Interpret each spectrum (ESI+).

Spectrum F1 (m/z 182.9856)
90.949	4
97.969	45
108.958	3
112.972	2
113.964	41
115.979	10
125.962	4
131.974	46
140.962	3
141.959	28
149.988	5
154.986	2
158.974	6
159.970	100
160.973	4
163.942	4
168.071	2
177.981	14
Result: Reads as inorganic or metal-containing ion. Retention 630 s.

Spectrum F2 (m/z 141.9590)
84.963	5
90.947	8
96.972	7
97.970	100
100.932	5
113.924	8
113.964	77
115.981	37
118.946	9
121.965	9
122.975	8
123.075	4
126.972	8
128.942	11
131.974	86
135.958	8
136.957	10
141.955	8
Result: Reads as inorganic or metal-containing ion. Retention 631 s.

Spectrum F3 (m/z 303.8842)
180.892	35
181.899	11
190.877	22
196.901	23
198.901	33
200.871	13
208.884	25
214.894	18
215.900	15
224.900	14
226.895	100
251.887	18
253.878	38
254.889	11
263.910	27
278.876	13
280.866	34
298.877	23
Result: Reads as inorganic or metal-containing ion. Retention 630 s.

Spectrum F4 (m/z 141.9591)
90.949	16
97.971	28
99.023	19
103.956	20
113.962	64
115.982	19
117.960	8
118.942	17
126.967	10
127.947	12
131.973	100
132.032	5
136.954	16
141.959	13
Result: Reads as inorganic or metal-containing ion. Retention 629 s.

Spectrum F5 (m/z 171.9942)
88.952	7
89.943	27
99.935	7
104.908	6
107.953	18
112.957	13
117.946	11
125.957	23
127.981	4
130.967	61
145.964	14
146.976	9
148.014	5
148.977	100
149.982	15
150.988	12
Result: Reads as inorganic or metal-containing ion. Retention 630 s.

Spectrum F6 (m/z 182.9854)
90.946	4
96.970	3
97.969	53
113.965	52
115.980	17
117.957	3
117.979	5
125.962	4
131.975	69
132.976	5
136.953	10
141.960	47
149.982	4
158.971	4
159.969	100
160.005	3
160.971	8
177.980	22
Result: Reads as inorganic or metal-containing ion. Retention 629 s.

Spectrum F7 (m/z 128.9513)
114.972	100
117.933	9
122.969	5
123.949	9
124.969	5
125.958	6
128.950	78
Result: Tentative composition C2H3Cl2O2+. This scan alone may not settle the call. Much of the strong signal is not assigned to this ion. Retention 629 s.

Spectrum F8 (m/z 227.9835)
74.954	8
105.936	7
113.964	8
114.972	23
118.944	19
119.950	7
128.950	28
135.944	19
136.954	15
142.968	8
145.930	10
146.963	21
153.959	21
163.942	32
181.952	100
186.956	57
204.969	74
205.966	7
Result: Reads as inorganic or metal-containing ion. Retention 628 s.

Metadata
Organism: Homo sapiens
MS platform: maXis
Method: maXis QTOF LC-MS
Project: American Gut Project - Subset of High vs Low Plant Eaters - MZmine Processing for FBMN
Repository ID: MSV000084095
